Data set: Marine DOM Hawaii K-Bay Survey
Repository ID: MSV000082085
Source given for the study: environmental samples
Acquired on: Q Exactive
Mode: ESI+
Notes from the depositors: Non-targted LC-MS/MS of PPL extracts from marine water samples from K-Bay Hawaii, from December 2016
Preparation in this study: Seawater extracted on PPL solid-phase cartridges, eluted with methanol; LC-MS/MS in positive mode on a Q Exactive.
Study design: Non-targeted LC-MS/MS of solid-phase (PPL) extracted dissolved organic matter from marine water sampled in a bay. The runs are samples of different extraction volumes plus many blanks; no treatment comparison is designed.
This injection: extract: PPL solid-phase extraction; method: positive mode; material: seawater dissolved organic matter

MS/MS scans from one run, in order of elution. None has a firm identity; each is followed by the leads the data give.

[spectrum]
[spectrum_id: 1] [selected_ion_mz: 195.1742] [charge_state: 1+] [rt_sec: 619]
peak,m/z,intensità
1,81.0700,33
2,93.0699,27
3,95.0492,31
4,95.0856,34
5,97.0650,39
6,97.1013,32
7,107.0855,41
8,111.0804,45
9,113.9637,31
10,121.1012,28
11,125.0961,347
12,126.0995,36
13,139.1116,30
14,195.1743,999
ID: Small ions: 121.1012 C9H13+, 107.0855 C8H11+, 97.1013 C7H13+, 95.0856 C7H11+, 93.0699 C7H9+, 81.0700 C6H9+.

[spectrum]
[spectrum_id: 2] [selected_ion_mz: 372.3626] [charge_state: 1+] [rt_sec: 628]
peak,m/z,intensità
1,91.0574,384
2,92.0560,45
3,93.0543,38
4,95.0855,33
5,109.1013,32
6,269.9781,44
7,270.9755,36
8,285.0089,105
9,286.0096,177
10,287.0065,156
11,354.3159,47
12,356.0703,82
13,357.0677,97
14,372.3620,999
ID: Small ions: 109.1013 C8H13+, 95.0855 C7H11+, 93.0543 C3H9O3+.

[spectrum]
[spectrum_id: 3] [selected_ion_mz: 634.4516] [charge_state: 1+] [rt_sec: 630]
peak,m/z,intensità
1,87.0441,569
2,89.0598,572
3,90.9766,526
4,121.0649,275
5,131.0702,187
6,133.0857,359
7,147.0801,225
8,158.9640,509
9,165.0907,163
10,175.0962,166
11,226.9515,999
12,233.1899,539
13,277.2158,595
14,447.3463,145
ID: Small ions: 89.0598 C4H9O2+, 87.0441 C4H7O2+.

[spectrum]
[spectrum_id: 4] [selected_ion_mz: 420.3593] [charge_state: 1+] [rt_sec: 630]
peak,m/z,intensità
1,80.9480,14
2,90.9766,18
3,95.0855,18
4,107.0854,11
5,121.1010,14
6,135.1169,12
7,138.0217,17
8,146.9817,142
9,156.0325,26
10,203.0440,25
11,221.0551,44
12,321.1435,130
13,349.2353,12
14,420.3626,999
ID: Small ions: 135.1169 C10H15+, 121.1010 C9H13+, 107.0854 C8H11+, 95.0855 C7H11+.

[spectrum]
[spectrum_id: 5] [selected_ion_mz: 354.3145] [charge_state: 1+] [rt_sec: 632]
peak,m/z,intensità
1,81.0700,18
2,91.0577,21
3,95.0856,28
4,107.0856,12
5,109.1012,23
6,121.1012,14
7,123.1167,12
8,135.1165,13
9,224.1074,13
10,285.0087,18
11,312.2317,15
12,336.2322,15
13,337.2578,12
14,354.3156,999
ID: Small ions: 135.1165 C10H15+, 123.1167 C9H15+, 121.1012 C9H13+, 109.1012 C8H13+, 107.0856 C8H11+, 95.0856 C7H11+, 81.0700 C6H9+.

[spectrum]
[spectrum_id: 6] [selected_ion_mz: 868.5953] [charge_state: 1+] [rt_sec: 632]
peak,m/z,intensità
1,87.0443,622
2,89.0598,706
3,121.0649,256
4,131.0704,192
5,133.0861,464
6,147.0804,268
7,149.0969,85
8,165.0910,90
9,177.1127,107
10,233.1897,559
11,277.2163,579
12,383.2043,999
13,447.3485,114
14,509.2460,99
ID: Small ions: 149.0969 C10H13O+, 89.0598 C4H9O2+, 87.0443 C4H7O2+.

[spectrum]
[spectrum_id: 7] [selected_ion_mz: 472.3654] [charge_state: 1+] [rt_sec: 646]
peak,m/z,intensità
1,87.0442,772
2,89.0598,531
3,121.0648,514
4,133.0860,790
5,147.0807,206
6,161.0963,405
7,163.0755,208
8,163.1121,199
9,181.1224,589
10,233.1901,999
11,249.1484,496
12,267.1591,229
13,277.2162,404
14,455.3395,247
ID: Small ions: 89.0598 C4H9O2+, 87.0442 C4H7O2+.

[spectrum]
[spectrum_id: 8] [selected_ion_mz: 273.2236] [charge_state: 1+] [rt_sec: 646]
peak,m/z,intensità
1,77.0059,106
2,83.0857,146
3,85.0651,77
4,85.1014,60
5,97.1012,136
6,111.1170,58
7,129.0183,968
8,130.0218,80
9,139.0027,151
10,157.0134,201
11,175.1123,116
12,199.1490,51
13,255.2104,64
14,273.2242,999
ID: Small ions: 111.1170 C8H15+, 97.1012 C7H13+, 85.1014 C6H13+, 83.0857 C6H11+.

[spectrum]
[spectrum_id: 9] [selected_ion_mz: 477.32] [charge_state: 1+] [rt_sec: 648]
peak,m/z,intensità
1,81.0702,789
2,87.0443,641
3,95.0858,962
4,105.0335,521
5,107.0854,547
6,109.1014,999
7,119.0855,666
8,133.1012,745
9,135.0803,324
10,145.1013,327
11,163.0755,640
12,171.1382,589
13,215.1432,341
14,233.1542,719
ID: Small ions: 145.1013 C11H13+, 133.1012 C10H13+, 119.0855 C9H11+, 109.1014 C8H13+, 107.0854 C8H11+, 95.0858 C7H11+, 87.0443 C4H7O2+, 81.0702 C6H9+.

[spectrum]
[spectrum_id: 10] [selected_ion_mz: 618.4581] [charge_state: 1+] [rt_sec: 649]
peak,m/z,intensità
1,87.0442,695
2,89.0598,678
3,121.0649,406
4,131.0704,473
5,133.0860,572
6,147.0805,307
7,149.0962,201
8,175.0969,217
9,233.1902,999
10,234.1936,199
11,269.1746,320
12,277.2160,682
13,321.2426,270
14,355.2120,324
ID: Small ions: 89.0598 C4H9O2+, 87.0442 C4H7O2+.

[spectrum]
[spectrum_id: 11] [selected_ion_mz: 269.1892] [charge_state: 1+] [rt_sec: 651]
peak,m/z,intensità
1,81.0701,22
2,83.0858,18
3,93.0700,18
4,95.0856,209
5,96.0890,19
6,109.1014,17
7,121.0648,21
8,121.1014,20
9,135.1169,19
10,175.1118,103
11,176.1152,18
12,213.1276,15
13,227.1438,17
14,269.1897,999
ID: Small ions: 135.1169 C10H15+, 121.1014 C9H13+, 109.1014 C8H13+, 95.0856 C7H11+, 93.0700 C7H9+, 83.0858 C6H11+, 81.0701 C6H9+.

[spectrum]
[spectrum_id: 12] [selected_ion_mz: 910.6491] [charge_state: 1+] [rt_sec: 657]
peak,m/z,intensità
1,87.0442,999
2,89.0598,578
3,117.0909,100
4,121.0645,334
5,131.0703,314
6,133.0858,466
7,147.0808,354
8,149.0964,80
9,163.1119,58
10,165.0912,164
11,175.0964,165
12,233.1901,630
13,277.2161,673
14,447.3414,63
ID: Small ions: 89.0598 C4H9O2+, 87.0442 C4H7O2+.

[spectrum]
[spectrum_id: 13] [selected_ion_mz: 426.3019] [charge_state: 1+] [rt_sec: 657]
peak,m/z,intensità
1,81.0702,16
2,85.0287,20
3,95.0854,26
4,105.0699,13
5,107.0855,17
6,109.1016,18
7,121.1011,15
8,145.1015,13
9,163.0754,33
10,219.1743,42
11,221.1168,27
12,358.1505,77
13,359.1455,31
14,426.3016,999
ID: Small ions: 145.1015 C11H13+, 121.1011 C9H13+, 109.1016 C8H13+, 107.0855 C8H11+, 105.0699 C8H9+, 95.0854 C7H11+, 85.0287 C4H5O2+, 81.0702 C6H9+.

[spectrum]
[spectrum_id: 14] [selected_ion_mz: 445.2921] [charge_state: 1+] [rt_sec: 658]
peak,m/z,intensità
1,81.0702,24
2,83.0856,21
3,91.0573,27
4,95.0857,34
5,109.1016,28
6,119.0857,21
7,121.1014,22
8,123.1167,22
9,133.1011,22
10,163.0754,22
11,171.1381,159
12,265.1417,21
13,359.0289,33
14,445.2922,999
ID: Small ions: 133.1011 C10H13+, 123.1167 C9H15+, 121.1014 C9H13+, 119.0857 C9H11+, 109.1016 C8H13+, 95.0857 C7H11+, 83.0856 C6H11+, 81.0702 C6H9+.

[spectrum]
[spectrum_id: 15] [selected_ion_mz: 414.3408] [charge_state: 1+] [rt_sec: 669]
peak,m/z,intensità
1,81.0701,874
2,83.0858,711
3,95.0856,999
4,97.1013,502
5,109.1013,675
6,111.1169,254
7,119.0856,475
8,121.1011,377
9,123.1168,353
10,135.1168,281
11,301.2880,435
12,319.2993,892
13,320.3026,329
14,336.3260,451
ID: Small ions: 135.1168 C10H15+, 123.1168 C9H15+, 121.1011 C9H13+, 119.0856 C9H11+, 111.1169 C8H15+, 109.1013 C8H13+, 97.1013 C7H13+, 95.0856 C7H11+, 83.0858 C6H11+, 81.0701 C6H9+.

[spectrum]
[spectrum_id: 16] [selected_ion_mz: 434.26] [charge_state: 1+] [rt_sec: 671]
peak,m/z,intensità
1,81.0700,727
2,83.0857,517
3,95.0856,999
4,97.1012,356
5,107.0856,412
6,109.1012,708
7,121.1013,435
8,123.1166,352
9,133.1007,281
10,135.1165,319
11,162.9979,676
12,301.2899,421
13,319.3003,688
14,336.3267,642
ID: Small ions: 135.1165 C10H15+, 123.1166 C9H15+, 121.1013 C9H13+, 109.1012 C8H13+, 107.0856 C8H11+, 97.1012 C7H13+, 95.0856 C7H11+, 83.0857 C6H11+, 81.0700 C6H9+.

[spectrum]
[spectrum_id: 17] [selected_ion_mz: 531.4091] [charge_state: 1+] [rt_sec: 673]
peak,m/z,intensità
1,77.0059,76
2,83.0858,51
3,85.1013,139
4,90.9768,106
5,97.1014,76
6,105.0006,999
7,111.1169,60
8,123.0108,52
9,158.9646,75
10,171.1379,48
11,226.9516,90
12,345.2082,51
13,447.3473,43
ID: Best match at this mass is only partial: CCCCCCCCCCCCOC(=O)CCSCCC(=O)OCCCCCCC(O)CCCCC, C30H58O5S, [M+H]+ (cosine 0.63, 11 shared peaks). Small ions: 111.1169 C8H15+, 97.1014 C7H13+, 85.1013 C6H13+, 83.0858 C6H11+.

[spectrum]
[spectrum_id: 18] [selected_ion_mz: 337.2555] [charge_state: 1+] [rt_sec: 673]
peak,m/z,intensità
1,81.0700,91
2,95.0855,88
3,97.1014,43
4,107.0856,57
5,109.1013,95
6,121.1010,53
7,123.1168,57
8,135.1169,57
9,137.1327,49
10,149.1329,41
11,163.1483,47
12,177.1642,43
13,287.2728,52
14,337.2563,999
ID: Small ions: 163.1483 C12H19+, 149.1329 C11H17+, 137.1327 C10H17+, 135.1169 C10H15+, 123.1168 C9H15+, 121.1010 C9H13+, 109.1013 C8H13+, 107.0856 C8H11+, 97.1014 C7H13+, 95.0855 C7H11+, 81.0700 C6H9+.

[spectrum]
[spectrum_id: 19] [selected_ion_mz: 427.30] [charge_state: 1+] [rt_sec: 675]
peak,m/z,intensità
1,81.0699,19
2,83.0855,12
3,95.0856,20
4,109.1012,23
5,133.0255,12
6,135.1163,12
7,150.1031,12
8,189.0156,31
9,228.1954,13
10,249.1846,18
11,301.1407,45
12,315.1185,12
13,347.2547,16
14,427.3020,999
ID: Small ions: 109.1012 C8H13+, 95.0856 C7H11+, 83.0855 C6H11+, 81.0699 C6H9+.

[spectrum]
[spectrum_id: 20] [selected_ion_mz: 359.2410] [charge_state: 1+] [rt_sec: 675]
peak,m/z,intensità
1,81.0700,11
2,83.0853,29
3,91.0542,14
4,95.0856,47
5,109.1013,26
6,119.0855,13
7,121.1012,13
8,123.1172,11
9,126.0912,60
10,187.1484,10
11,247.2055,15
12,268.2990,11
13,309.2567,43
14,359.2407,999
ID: Small ions: 123.1172 C9H15+, 121.1012 C9H13+, 119.0855 C9H11+, 109.1013 C8H13+, 95.0856 C7H11+, 91.0542 C7H7+, 83.0853 C6H11+, 81.0700 C6H9+.

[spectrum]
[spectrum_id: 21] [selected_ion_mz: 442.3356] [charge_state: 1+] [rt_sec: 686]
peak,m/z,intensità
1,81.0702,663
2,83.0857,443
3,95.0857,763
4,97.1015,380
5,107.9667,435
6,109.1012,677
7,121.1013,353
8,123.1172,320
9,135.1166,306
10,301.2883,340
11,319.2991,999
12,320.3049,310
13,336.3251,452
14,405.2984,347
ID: Small ions: 135.1166 C10H15+, 123.1172 C9H15+, 121.1013 C9H13+, 109.1012 C8H13+, 97.1015 C7H13+, 95.0857 C7H11+, 83.0857 C6H11+, 81.0702 C6H9+.

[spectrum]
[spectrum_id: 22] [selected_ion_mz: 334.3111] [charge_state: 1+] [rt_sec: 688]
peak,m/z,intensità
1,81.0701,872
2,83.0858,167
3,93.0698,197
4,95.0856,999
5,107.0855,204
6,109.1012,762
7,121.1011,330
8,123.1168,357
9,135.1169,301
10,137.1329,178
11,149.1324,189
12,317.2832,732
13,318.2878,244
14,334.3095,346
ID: Small ions: 149.1324 C11H17+, 137.1329 C10H17+, 135.1169 C10H15+, 123.1168 C9H15+, 121.1011 C9H13+, 109.1012 C8H13+, 107.0855 C8H11+, 95.0856 C7H11+, 93.0698 C7H9+, 83.0858 C6H11+, 81.0701 C6H9+.

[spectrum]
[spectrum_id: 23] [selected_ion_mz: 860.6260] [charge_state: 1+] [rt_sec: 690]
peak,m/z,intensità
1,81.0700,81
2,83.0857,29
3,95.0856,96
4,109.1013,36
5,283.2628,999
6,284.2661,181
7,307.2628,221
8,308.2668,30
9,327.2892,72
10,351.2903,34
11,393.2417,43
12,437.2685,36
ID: Small ions: 95.0856 C7H11+, 81.0700 C6H9+.

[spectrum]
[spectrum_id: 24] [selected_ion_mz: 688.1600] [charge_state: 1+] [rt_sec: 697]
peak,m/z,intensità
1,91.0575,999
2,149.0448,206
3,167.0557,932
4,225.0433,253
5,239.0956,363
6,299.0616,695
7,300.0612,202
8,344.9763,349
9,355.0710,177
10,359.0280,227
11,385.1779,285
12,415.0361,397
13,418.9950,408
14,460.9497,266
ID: Likely siloxane background ion.

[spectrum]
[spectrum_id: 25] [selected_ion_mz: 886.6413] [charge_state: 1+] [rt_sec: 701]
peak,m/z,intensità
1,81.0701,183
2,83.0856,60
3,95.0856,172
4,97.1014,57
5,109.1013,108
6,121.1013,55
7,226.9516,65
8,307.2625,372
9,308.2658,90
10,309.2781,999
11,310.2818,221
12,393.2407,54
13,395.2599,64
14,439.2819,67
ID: Small ions: 121.1013 C9H13+, 109.1013 C8H13+, 97.1014 C7H13+, 95.0856 C7H11+, 83.0856 C6H11+, 81.0701 C6H9+.

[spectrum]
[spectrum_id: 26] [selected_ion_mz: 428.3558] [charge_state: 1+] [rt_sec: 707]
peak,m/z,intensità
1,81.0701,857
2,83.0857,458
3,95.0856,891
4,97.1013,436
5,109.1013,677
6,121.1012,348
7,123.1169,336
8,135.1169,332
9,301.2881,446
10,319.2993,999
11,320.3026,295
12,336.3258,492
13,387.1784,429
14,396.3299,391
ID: Small ions: 135.1169 C10H15+, 123.1169 C9H15+, 121.1012 C9H13+, 109.1013 C8H13+, 97.1013 C7H13+, 95.0856 C7H11+, 83.0857 C6H11+, 81.0701 C6H9+.

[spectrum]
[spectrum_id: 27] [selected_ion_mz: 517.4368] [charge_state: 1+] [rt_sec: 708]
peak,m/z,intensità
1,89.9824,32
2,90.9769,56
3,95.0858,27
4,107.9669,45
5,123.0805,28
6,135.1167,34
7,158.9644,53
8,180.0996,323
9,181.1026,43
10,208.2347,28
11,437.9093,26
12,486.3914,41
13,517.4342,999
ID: Small ions: 135.1167 C10H15+, 95.0858 C7H11+.

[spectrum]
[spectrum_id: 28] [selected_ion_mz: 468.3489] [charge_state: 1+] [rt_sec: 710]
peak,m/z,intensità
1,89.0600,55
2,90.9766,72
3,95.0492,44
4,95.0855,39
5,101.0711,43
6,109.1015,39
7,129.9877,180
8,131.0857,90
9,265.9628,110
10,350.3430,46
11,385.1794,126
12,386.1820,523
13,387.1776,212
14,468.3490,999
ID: Small ions: 131.0857 C10H11+, 109.1015 C8H13+, 101.0711 C4H9N2O+, 95.0855 C7H11+, 89.0600 C4H9O2+.

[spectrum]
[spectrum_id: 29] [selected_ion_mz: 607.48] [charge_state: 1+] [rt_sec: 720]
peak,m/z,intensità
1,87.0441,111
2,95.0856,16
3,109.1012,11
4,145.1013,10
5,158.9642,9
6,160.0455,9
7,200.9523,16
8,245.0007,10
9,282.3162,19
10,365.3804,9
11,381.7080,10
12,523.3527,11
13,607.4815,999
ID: Small ions: 145.1013 C11H13+, 109.1012 C8H13+, 95.0856 C7H11+, 87.0441 C4H7O2+.
